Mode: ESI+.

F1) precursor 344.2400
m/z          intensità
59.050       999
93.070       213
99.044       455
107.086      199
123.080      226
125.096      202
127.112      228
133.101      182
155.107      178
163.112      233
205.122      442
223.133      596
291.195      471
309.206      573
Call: Small ions: 107.086 C8H11+, 93.070 C7H9+, 59.050 C3H7O+. Elutes at 3.6 min.

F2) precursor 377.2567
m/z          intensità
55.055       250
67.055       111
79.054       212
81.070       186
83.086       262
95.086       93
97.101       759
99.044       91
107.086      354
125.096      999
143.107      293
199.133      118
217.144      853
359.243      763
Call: Small ions: 107.086 C8H11+, 97.101 C7H13+, 95.086 C7H11+, 83.086 C6H11+, 81.070 C6H9+, 79.054 C6H7+, 67.055 C5H7+, 55.055 C4H7+. Tentative formulas, best first: C20H33N4O3+ (100% of fragment height). Elutes at 3.6 min.

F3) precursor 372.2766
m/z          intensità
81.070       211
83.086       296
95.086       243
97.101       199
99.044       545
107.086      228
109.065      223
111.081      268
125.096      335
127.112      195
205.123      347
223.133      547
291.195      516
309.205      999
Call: C20H38NO5+; most likely C20H34O5 as [M+NH4]+. No structure assigned. Estimated probability 0.80. Elutes at 3.6 min.
Fragment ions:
  309.205 C18H29O4+ (loss of C2H9NO)
  291.195 C18H27O3+ (loss of C2H11NO2)
  127.112 C8H15O+
  111.081 C7H11O+
  109.065 C7H9O+
  107.086 C8H11+
  99.044 C5H7O2+
  97.101 C7H13+
  95.086 C7H11+
  83.086 C6H11+
  81.070 C6H9+

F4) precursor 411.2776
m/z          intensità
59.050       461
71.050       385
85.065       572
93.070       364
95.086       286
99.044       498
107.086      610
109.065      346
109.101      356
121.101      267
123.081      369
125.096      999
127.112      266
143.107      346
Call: Small ions: 109.101 C8H13+, 107.086 C8H11+, 95.086 C7H11+, 93.070 C7H9+, 71.050 C4H7O+, 59.050 C3H7O+. Elutes at 3.6 min.

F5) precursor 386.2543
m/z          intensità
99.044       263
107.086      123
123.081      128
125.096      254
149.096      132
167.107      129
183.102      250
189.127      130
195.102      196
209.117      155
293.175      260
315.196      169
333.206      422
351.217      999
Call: Ion formula probably C20H36NO6+. Estimated probability 0.85. Elutes at 3.6 min.
Fragment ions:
  351.217 C20H31O5+ (loss of H2O + NH3)
  333.206 C20H29O4+ (loss of 2 H2O + NH3)
  315.196 C20H27O3+ (loss of H9NO3)
  293.175 C17H25O4+ (loss of C3H11NO2)
  209.117 C12H17O3+ (loss of C8H19NO3)
  195.102 C11H15O3+ (loss of C9H21NO3)
  189.127 C13H17O+ (loss of C7H19NO5)
  183.102 C10H15O3+
  167.107 C10H15O2+
  149.096 C10H13O+
  107.086 C8H11+
  99.044 C5H7O2+

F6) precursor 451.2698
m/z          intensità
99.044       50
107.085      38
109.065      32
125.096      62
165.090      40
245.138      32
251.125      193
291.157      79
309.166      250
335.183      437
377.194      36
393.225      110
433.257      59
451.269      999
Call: Ion formula probably C25H39O7+. This scan alone may not settle the call. Elutes at 3.6 min.

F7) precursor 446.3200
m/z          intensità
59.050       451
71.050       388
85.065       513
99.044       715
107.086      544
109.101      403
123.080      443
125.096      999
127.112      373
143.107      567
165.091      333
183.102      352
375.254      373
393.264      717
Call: Small ions: 109.101 C8H13+, 107.086 C8H11+, 71.050 C4H7O+, 59.050 C3H7O+. Elutes at 3.6 min.

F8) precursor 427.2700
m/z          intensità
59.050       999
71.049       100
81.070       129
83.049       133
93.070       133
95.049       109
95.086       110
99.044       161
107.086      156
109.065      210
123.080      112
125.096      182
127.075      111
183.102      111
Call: Small ions: 107.086 C8H11+, 95.086 C7H11+, 93.070 C7H9+, 81.070 C6H9+, 71.049 C4H7O+, 59.050 C3H7O+. Tentative formulas, best first: C23H39O7+ (100% of fragment height). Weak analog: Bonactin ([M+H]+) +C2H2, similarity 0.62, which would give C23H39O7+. Elutes at 3.6 min.

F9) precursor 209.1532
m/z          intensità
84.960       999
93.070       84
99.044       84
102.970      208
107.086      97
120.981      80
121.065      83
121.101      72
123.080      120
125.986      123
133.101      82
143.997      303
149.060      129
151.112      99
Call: Composition C13H21O2+; not identified further. This scan alone may not settle the call. Some main peaks are unassigned, so the spectrum may be mixed. Elutes at 3.7 min.

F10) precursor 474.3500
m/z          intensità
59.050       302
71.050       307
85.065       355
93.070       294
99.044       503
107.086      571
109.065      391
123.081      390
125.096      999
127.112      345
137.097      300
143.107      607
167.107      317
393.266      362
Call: Small ions: 137.097 C9H13O+, 107.086 C8H11+, 93.070 C7H9+, 85.065 C5H9O+, 71.050 C4H7O+, 59.050 C3H7O+. Elutes at 3.7 min.

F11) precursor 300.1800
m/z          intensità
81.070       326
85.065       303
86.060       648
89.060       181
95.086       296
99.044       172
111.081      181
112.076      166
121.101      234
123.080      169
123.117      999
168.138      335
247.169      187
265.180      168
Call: Ion formula probably C15H26NO5+. Estimated probability 0.81. Elutes at 3.7 min.
Fragment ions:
  168.138 C10H18NO+ (loss of C5H8O4)
  123.117 C9H15+ (loss of C6H11NO5)
  112.076 C6H10NO+ (loss of C9H16O4)
  111.081 C7H11O+ (loss of C8H15NO4)
  99.044 C5H7O2+
  95.086 C7H11+
  89.060 C4H9O2+
  86.060 C4H8NO+
  85.065 C5H9O+
  81.070 C6H9+

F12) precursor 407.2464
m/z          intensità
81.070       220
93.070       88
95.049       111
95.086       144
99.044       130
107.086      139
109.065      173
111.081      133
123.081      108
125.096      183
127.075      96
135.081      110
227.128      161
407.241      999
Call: Small ions: 107.086 C8H11+, 95.086 C7H11+, 93.070 C7H9+, 81.070 C6H9+. Elutes at 3.7 min.

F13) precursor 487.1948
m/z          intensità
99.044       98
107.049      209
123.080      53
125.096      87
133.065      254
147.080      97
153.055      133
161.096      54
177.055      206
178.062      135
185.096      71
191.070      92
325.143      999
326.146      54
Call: Neutral losses: C6H10O5 to 325.143. Tentative formulas, best first: C26H31O9+ (97% of fragment height); C21H31N2O11+ (100% of fragment height). Elutes at 3.7 min.

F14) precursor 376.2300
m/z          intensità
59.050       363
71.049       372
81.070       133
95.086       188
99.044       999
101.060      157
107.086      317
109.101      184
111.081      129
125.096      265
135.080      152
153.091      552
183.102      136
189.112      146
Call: C18H34NO7+; most likely C18H30O7 as [M+NH4]+. No structure assigned. This scan alone may not settle the call. Estimated probability 0.76. Elutes at 3.7 min.
Fragment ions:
  189.112 C9H17O4+ (loss of C9H17NO3)
  183.102 C10H15O3+ (loss of C8H19NO4)
  153.091 C9H13O2+
  111.081 C7H11O+
  109.101 C8H13+
  107.086 C8H11+
  101.060 C5H9O2+
  99.044 C5H7O2+
  95.086 C7H11+
  81.070 C6H9+
  71.049 C4H7O+
  59.050 C3H7O+

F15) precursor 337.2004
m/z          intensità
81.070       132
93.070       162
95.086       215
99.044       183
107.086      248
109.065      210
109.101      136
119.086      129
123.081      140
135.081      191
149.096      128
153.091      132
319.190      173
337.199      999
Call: Ion formula probably C19H29O5+. This scan alone may not settle the call. Estimated probability 0.79. Elutes at 3.7 min.
Fragment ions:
  337.199 C19H29O5+ (precursor)
  319.190 C19H27O4+ (loss of H2O)
  153.091 C9H13O2+ (loss of C10H16O3)
  149.096 C10H13O+ (loss of C9H16O4)
  119.086 C9H11+
  109.101 C8H13+
  109.065 C7H9O+
  107.086 C8H11+
  99.044 C5H7O2+
  95.086 C7H11+
  93.070 C7H9+
  81.070 C6H9+

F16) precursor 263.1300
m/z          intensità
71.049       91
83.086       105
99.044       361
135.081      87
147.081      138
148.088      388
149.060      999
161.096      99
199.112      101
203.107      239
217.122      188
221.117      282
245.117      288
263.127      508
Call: C15H19O4+; most likely C15H18O4 as [M+H]+. No structure assigned. Estimated probability 0.70. Elutes at 3.7 min.
Fragment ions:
  263.127 C15H19O4+ (precursor)
  245.117 C15H17O3+ (loss of H2O)
  221.117 C13H17O3+ (loss of C2H2O)
  217.122 C14H17O2+ (loss of CH2O2)
  203.107 C13H15O2+ (loss of C2H4O2)
  199.112 C14H15O+ (loss of CH2O2 + H2O)
  161.096 C11H13O+ (loss of C4H6O3)
  149.060 C9H9O2+ (loss of C6H10O2)
  148.088 C10H12O+•
  147.081 C10H11O+ (loss of C5H8O3)
  99.044 C5H7O2+ (loss of C10H12O2)
  83.086 C6H11+ (loss of C9H8O4)
  71.049 C4H7O+ (loss of C11H12O3)

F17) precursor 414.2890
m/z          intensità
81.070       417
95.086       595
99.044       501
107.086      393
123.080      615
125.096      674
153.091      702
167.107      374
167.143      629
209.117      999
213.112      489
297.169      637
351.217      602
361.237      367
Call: Small ions: 107.086 C8H11+, 95.086 C7H11+, 81.070 C6H9+. Elutes at 3.7 min.

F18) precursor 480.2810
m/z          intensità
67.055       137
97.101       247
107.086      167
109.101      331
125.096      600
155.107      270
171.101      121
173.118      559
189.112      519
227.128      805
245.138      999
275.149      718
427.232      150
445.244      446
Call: Ion formula probably C22H42NO10+. Elutes at 3.7 min.
Fragment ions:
  445.244 C22H37O9+ (loss of H2O + NH3)
  427.232 C22H35O8+ (loss of 2 H2O + NH3)
  275.149 C13H23O6+
  245.138 C12H21O5+
  227.128 C12H19O4+
  189.112 C9H17O4+
  173.118 C9H17O3+
  171.101 C9H15O3+
  155.107 C9H15O2+
  109.101 C8H13+
  107.086 C8H11+
  97.101 C7H13+
  67.055 C5H7+

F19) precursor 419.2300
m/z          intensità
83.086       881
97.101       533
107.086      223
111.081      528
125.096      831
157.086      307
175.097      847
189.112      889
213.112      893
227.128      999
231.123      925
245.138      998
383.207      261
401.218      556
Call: Ion formula probably C20H35O9+. Elutes at 3.7 min.
Fragment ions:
  401.218 C20H33O8+ (loss of H2O)
  383.207 C20H31O7+ (loss of 2 H2O)
  245.138 C12H21O5+ (loss of C8H14O4)
  231.123 C11H19O5+ (loss of C9H16O4)
  227.128 C12H19O4+ (loss of C8H16O5)
  213.112 C11H17O4+
  189.112 C9H17O4+
  175.097 C8H15O4+
  157.086 C8H13O3+
  111.081 C7H11O+
  107.086 C8H11+
  97.101 C7H13+
  83.086 C6H11+

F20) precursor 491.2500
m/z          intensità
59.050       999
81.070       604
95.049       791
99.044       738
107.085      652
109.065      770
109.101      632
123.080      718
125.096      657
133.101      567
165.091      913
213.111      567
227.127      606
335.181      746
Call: Small ions: 109.101 C8H13+, 107.085 C8H11+, 81.070 C6H9+, 59.050 C3H7O+. Tentative formulas, best first: C23H39O11+ (95% of fragment height). Elutes at 3.7 min.

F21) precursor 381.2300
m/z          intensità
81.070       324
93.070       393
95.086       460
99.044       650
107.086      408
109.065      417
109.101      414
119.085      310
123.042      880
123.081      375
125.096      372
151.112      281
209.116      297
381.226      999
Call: Ion formula probably C21H33O6+. Estimated probability 0.74. Elutes at 3.7 min.
Fragment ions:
  381.226 C21H33O6+ (precursor)
  209.116 C12H17O3+ (loss of C9H16O3)
  151.112 C10H15O+
  119.085 C9H11+
  109.101 C8H13+
  109.065 C7H9O+
  107.086 C8H11+
  99.044 C5H7O2+
  95.086 C7H11+
  93.070 C7H9+
  81.070 C6H9+

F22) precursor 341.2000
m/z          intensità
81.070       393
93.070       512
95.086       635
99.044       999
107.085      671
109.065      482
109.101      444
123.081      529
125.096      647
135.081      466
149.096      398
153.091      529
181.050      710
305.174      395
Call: Small ions: 109.101 C8H13+, 107.085 C8H11+, 95.086 C7H11+, 93.070 C7H9+, 81.070 C6H9+. Elutes at 3.7 min.

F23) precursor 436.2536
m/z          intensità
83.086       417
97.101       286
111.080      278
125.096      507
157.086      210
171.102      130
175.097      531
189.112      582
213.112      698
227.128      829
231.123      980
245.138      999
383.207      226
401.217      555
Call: Ion formula probably C20H38NO9+. Elutes at 3.7 min.
Fragment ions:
  401.217 C20H33O8+ (loss of H2O + NH3)
  383.207 C20H31O7+ (loss of 2 H2O + NH3)
  245.138 C12H21O5+ (loss of C8H17NO4)
  231.123 C11H19O5+
  227.128 C12H19O4+
  213.112 C11H17O4+
  189.112 C9H17O4+
  175.097 C8H15O4+
  171.102 C9H15O3+
  157.086 C8H13O3+
  111.080 C7H11O+
  97.101 C7H13+
  83.086 C6H11+

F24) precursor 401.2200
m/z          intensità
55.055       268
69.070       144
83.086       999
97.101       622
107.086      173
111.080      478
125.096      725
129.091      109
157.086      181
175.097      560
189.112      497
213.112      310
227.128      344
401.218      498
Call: Small ions: 107.086 C8H11+, 97.101 C7H13+, 83.086 C6H11+, 69.070 C5H9+, 55.055 C4H7+. Tentative formulas, best first: C21H29N4O4+ (100% of fragment height). Elutes at 3.7 min.

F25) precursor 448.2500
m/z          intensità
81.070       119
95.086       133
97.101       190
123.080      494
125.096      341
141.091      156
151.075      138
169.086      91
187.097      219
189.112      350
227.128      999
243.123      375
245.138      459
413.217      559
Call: Ion formula probably C21H38NO9+. Elutes at 3.7 min.
Fragment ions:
  413.217 C21H33O8+ (loss of H2O + NH3)
  245.138 C12H21O5+
  243.123 C12H19O5+
  227.128 C12H19O4+
  189.112 C9H17O4+
  187.097 C9H15O4+
  169.086 C9H13O3+
  151.075 C9H11O2+
  141.091 C8H13O2+
  97.101 C7H13+
  95.086 C7H11+
  81.070 C6H9+

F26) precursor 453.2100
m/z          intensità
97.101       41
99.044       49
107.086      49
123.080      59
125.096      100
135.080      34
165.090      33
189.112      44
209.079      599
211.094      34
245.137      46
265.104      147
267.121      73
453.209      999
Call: C21H34NaO9+; most likely C21H34O9 as [M+Na]+. No structure assigned. Estimated probability 0.88. Elutes at 3.7 min.
Fragment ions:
  453.209 C21H34NaO9+ (precursor)
  267.121 C12H20NaO5+ (loss of C9H14O4)
  265.104 C12H18NaO5+ (loss of C9H16O4)
  211.094 C9H16NaO4+
  209.079 C9H14NaO4+
  189.112 C9H17O4+
  165.090 C10H13O2+
  107.086 C8H11+
  99.044 C5H7O2+
  97.101 C7H13+

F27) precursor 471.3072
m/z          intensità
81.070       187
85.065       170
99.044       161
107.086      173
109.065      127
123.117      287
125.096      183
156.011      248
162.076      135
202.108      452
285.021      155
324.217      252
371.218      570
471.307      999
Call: Ion formula probably C24H43N2O7+. This scan alone may not settle the call. Estimated probability 0.76. Elutes at 3.7 min.
Fragment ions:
  471.307 C24H43N2O7+ (precursor)
  371.218 C18H31N2O6+ (loss of C6H12O)
  324.217 C18H30NO4+ (loss of C6H13NO3)
  202.108 C9H16NO4+
  162.076 C6H12NO4+
  123.117 C9H15+
  109.065 C7H9O+
  107.086 C8H11+
  99.044 C5H7O2+
  85.065 C5H9O+
  81.070 C6H9+

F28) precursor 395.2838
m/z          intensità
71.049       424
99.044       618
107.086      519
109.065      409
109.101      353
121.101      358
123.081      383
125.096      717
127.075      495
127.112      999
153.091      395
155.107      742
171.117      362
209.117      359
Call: Small ions: 171.117 C13H15+, 109.101 C8H13+, 107.086 C8H11+, 71.049 C4H7O+. Elutes at 3.7 min.

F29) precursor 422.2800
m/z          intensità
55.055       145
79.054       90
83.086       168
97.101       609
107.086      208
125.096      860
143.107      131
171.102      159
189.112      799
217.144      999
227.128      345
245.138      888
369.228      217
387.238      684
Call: Small ions: 107.086 C8H11+, 97.101 C7H13+, 83.086 C6H11+, 79.054 C6H7+, 55.055 C4H7+. Elutes at 3.7 min.

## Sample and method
Organism: Homo sapiens
Mass spectrometer: Q Exactive
Preparation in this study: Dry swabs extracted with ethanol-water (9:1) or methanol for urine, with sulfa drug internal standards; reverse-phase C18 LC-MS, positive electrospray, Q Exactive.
Clinical group: healthy
Extract: ethanol-water (9:1)
Method: C18 positive ESI, Q Exactive
Material: nasal cavity
Project: Amerindians UrbanizationGradient
Tags: feces, urine, skin, urban
